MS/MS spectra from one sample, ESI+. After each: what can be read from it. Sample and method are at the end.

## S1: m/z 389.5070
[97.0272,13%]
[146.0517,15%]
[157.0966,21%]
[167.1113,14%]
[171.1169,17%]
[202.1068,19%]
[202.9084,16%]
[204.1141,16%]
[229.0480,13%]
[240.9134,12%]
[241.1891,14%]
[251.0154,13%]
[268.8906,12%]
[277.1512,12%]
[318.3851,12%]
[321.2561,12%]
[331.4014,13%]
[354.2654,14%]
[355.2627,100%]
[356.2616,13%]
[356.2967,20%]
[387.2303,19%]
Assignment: Small ions: 171.1169 C13H15+, 157.0966 C7H13N2O2+. Eluted at 5.2 min.

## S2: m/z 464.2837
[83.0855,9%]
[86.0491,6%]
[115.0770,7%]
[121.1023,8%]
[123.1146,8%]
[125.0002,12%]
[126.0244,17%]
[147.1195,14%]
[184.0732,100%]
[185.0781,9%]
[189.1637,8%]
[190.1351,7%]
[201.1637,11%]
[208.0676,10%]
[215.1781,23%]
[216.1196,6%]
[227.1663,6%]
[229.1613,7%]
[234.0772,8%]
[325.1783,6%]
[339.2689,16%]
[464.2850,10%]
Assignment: Small ions: 83.0855 C6H11+. Eluted at 4.7 min.

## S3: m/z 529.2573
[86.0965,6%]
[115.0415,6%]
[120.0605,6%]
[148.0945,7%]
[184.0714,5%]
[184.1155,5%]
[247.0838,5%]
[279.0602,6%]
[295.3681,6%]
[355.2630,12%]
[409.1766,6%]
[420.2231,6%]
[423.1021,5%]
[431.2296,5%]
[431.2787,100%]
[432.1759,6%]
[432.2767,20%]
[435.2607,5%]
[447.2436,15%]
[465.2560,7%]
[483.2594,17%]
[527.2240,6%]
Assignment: Mass differences fit H3PO4 to 431.2787. Small ions: 86.0965 C5H12N+. Eluted at 5.0 min.

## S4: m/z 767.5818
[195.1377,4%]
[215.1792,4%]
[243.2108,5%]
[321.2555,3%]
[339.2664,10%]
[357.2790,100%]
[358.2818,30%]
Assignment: [M+H]+ of C48H78O7; a weak lead is CC(CCC(=O)OC1CCC2(C)C(CCC3C2CC(O)C2(C)C(C(C)CCC(=O)O)CCC32)C1)C1CCC2C3CCC4CC(O)CCC4(C)C3CC(O)C12C or something close to it. Class: Steroids and steroid derivatives. Eluted at 6.0 min.
Assigned peaks: 357.2790 C24H37O2+; 339.2664 C24H35O+; 243.2108 C18H27+; 195.1377 C12H19O2+
Candidates for C48H78O7 [M+H]+, with the chance of each: CC(CCC(=O)OC1CCC2(C)C(C1)CC(O)C1C2CCC2(C)C(C(C)CCC(=O)O)CCC12)C1CCC2C3C(O)CC4CC(O)CCC4(C)C3CCC12C 12%; CC(CCC(=O)OC1CCC2(C)C(CCC3C2CC(O)C2(C)C(C(C)CCC(=O)O)CCC32)C1)C1CCC2C3CCC4CC(O)CCC4(C)C3CC(O)C12C 8%; CC(CCC(=O)O)C1CCC2C3C(O)CC4CC(OC(=O)CCC(C)C5CCC6C7CCC8CC(O)CCC8(C)C7CC(O)C56C)CCC4(C)C3CCC12C 3%; CC(CCC(=O)OC1CCC2(C)C(C1)CC(O)C1C2CCC2(C)C(C(C)CCC(=O)O)CCC12)C1CCC2C3CC(O)C4CC(O)CCC4(C)C3CCC12C 3%; CC(CCC(=O)OC1CC2CC(O)CCC2(C)C2CCC3(C)C(C(C)CCC(=O)O)CCC3C12)C1CCC2C3C(O)CC4CC(O)CCC4(C)C3CCC12C 3%; none of these 71%

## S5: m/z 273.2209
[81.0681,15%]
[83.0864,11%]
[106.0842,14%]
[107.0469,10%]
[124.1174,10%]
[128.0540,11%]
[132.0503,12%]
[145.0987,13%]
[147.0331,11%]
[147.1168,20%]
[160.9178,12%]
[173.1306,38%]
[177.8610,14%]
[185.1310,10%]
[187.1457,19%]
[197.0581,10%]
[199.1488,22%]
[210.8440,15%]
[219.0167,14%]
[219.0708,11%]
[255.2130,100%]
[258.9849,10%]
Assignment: Ion formula C19H29O+; adduct and structure open. Much of the strong signal is not assigned to this ion. Eluted at 4.8 min.

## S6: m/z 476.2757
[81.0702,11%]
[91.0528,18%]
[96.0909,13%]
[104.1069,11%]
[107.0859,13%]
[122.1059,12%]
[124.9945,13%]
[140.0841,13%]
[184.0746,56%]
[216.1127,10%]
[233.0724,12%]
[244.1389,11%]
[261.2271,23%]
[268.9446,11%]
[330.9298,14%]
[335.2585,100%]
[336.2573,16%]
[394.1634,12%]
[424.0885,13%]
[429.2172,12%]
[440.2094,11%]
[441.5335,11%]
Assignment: Best ion formula, uncertain: C23H43NO7P+. Eluted at 5.5 min.
Assigned peaks: 335.2585 C21H35O3+; 184.0746 C12H10NO+; 107.0859 C8H11+; 104.1069 C5H14NO+; 81.0702 C6H9+

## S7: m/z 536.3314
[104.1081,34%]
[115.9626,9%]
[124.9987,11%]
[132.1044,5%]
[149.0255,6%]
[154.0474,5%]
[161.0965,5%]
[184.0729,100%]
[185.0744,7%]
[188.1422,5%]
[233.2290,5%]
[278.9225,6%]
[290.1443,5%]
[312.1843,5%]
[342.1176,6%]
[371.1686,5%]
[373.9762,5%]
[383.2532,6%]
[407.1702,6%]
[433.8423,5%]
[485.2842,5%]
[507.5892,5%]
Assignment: Tentatively the lipid PC 18:1 (C26H50NO8P, [M+H]+). This scan alone may not settle the call. Eluted at 4.7 min.
Assigned peaks: 383.2532 C18H40O6P+; 188.1422 C13H18N+; 184.0729 C5H15NO4P+; 161.0965 C11H13O+; 124.9987 C2H6O4P+

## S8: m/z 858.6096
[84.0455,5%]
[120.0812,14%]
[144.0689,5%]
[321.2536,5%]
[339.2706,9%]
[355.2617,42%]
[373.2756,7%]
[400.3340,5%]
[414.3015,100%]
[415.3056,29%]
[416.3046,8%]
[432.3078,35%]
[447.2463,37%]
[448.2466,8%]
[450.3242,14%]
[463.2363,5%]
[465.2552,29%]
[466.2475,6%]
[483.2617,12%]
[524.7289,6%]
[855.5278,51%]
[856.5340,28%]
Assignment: Best ion formula, uncertain: C50H84NO10+. This ion alone may not settle the call. Eluted at 5.0 min.

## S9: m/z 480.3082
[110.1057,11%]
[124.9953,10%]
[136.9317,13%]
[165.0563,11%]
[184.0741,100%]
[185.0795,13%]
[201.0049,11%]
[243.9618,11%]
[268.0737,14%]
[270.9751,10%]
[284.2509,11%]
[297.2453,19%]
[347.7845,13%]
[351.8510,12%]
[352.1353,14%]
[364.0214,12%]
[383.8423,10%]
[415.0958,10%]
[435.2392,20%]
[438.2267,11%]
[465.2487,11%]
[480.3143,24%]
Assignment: Best ion formula, uncertain: C23H47NO7P+. Eluted at 5.5 min.

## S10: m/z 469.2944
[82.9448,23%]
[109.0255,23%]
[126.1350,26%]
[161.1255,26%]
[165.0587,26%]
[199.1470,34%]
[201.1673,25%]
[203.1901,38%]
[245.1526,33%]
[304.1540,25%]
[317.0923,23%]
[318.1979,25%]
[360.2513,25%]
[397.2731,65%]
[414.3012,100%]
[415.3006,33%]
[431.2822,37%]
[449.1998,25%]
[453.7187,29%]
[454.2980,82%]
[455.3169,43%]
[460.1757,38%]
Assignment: Best ion formula, uncertain: C29H41O5+. Much of the strong signal is not assigned to this ion. Eluted at 5.1 min.

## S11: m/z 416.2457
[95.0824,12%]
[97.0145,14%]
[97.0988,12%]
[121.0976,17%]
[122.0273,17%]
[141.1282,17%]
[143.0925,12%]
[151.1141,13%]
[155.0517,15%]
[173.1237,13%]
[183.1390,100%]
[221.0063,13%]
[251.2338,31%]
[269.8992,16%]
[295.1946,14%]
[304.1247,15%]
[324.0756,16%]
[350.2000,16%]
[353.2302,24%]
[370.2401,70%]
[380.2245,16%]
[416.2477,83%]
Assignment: Mass differences fit 2 H2O to 380.2245, CH2O2 to 370.2401. Small ions: 143.0925 C5H11N4O+. Eluted at 4.6 min.

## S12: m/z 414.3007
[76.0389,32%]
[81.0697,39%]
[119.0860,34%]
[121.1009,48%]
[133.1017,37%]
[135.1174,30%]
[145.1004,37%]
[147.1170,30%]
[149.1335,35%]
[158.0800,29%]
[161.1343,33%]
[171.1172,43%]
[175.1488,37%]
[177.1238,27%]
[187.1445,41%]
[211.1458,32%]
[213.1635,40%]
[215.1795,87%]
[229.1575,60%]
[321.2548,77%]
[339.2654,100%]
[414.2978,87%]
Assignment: Ion formula C26H40NO3+; adduct and structure open. Class: Steroids and steroid derivatives. Eluted at 5.1 min.
Assigned peaks: 414.2978 precursor; 229.1575 C16H21O+; 215.1795 C16H23+; 213.1635 C16H21+; 171.1172 C13H15+; 158.0800 C7H12NO3+; 147.1170 C11H15+; 145.1004 C11H13+; 135.1174 C10H15+; 133.1017 C10H13+; 121.1009 C9H13+; 119.0860 C9H11+; 81.0697 C6H9+; 76.0389 C2H6NO2+

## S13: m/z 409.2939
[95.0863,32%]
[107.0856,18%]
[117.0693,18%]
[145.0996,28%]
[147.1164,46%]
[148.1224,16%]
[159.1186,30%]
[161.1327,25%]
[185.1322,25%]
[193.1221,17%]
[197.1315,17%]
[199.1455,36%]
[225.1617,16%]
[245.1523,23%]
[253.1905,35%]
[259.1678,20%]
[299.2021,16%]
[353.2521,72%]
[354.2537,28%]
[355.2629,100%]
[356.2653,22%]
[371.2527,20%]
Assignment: Ion formula C24H41O5+; adduct and structure open. Much of the strong signal is not assigned to this ion. Eluted at 4.7 min.

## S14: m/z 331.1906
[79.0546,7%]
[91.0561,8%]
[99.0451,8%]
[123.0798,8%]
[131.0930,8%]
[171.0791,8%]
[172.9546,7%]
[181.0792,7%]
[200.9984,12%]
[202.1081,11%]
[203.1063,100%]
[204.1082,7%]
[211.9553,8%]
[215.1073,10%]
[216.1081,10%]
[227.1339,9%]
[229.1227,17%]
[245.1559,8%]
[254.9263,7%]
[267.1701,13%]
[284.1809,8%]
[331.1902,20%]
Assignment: Ion C20H27O4+, likely [M+H]+ of C20H26O4; structure open. Eluted at 4.4 min.
Assigned peaks: 331.1902 precursor; 229.1227 C15H17O2+; 203.1063 C13H15O2+; 171.0791 C12H11O+; 123.0798 C8H11O+; 79.0546 C6H7+

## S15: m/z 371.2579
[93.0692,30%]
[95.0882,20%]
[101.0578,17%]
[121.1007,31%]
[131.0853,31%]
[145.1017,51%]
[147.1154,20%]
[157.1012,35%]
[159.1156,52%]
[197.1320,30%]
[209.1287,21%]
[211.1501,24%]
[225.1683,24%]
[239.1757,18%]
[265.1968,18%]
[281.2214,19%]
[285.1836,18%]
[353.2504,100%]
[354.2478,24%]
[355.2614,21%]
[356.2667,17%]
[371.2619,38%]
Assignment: Ion formula C24H35O3+; adduct and structure open. Eluted at 4.7 min.

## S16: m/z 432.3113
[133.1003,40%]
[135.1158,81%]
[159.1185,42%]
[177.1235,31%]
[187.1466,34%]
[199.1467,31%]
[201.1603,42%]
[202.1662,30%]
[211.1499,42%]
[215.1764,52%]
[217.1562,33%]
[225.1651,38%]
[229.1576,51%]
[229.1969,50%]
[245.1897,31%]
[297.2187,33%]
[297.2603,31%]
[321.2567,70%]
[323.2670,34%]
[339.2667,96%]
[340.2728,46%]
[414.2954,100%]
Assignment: Ion formula C26H42NO4+; adduct and structure open. Eluted at 5.1 min.

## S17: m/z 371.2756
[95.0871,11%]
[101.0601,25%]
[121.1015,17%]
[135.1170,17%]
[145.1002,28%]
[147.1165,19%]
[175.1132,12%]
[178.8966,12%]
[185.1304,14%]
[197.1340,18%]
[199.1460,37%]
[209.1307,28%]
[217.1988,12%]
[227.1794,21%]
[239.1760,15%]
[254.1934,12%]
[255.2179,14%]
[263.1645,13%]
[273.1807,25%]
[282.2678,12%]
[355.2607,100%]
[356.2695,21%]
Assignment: Small ions: 147.1165 C11H15+, 145.1002 C11H13+, 135.1170 C10H15+, 121.1015 C9H13+, 101.0601 C5H9O2+. Eluted at 5.5 min.

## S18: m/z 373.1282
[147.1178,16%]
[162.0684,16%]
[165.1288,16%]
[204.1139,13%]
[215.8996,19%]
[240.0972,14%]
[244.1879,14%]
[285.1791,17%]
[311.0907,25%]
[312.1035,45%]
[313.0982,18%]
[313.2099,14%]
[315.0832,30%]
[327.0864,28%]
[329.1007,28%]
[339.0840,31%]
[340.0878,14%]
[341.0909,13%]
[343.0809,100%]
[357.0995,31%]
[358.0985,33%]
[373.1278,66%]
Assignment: [M+H]+ of C20H20O7; a weak lead is Sinensetin, COc1ccc(-c2cc(=O)c3c(OC)c(OC)c(OC)cc3o2)cc1OC or something close to it. Eluted at 4.6 min.

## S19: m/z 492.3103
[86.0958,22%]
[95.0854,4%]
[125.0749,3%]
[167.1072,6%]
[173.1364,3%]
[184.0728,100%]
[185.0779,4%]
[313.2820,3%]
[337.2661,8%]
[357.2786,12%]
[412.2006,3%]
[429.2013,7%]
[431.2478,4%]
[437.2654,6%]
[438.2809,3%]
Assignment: Best ion formula, uncertain: C24H47NO7P+. Class: Glycerophospholipids. This scan alone may not settle the call. Eluted at 6.1 min.
Assigned peaks: 437.2654 C21H42O7P+; 184.0728 C5H15NO4P+; 167.1072 C10H15O2+; 95.0854 C7H11+; 86.0958 C5H12N+

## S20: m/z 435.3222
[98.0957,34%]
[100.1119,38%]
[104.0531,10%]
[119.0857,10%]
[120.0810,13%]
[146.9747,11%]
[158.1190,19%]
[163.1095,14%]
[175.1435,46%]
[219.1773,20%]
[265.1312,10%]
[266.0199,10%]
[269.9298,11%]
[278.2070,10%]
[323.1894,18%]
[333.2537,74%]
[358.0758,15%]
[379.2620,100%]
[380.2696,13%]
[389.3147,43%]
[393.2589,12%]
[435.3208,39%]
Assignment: Small ions: 120.0810 C8H10N+, 119.0857 C9H11+, 100.1119 C6H14N+, 98.0957 C6H12N+. Eluted at 4.3 min.

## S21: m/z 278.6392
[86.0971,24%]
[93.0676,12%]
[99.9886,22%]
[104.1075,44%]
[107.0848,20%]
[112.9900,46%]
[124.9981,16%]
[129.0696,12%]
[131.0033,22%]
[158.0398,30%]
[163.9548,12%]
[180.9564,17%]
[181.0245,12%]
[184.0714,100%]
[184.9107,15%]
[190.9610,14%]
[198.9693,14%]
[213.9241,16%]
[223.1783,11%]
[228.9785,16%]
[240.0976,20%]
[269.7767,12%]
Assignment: Unknown. Eluted at 5.7 min.

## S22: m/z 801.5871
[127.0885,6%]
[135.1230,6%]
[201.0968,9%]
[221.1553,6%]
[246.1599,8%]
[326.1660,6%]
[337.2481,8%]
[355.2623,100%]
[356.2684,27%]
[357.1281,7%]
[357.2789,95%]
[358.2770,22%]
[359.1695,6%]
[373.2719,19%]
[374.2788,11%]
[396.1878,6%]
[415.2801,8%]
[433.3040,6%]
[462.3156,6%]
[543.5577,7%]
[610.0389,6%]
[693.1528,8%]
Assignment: Best ion formula, uncertain: C48H81O9+. Eluted at 5.1 min.
Assigned peaks: 373.2719 C24H37O3+; 359.1695 C17H27O8+; 357.2789 C24H37O2+; 355.2623 C24H35O2+

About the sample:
Mass spectrometer: maXis
Study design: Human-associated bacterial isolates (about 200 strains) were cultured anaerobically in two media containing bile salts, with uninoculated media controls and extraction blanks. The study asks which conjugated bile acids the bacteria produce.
This injection: method: polar C18 reverse phase, positive ESI, maXis Q-ToF; extract: methanol; run type: medium control; time: 72 h anaerobic incubation
Dataset: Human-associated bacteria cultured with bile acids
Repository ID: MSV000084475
